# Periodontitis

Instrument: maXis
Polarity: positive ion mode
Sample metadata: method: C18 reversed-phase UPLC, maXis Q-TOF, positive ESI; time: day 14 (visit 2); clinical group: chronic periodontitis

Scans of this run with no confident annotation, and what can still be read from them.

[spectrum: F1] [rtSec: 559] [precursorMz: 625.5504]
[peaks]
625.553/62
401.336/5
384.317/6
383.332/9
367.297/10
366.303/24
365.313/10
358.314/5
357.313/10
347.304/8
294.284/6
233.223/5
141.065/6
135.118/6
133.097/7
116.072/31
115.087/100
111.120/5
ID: Fragments: 116.072 C5H10NO2+, 115.087 C5H11N2O+. Tentatively 5-amino-2-(9-tridecanoyloxynonadecanoylamino)pentanoic acid, CCCCCCCCCCCCC(=O)OC(CCCCCCCCCC)CCCCCCCC(=O)NC(CCCN)C(=O)O or a related isomer (C37H72N2O5, [M+H]+).

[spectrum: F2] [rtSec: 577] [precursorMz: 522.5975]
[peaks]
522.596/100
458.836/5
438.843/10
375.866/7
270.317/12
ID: Ion formula C36H76N+; adduct and structure open.

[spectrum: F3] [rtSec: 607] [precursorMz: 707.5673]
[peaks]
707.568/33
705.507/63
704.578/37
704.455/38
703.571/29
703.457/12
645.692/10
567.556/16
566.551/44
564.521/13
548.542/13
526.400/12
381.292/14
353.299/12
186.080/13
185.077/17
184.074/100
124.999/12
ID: Losses from the precursor: C2H8NO4P to 566.551. Tentative composition C38H80N2O7P+. This scan alone may not settle the call.

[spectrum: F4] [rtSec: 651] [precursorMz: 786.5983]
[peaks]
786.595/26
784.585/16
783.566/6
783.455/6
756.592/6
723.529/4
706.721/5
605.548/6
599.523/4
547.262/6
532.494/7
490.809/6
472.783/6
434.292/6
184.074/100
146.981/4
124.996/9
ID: Tentative composition C44H85NO8P+. This scan alone may not settle the call.

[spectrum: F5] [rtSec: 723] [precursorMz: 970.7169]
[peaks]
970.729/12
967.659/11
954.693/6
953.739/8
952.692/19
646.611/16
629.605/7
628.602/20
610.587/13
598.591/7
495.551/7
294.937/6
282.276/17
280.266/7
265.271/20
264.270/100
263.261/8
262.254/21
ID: Losses from the precursor: C12H20O10 to 646.611. Probably Hex2Cer 42:3;O2, C54H99NO13, as [M+H]+.

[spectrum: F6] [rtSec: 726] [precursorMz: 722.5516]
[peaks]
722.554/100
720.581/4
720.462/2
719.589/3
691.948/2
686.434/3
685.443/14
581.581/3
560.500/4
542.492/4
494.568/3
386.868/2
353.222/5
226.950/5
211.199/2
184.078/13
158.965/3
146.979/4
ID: Losses from the precursor: C6H10O5 to 560.500, C6H12O6 to 542.492. Ion formula C40H77NNaO8+; adduct and structure open. This ion alone may not settle the call.

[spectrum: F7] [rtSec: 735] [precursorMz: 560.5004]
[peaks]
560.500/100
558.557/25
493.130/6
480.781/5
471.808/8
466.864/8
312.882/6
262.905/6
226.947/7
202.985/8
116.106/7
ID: Ion formula C34H67NNaO3+; adduct and structure open. This ion alone may not settle the call.

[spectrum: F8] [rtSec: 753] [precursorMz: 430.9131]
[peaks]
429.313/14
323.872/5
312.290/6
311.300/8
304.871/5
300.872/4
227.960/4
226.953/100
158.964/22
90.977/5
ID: Likely inorganic or metal-containing ion.

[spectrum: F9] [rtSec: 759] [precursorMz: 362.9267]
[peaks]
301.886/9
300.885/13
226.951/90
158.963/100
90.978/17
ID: Likely inorganic or metal-containing ion.
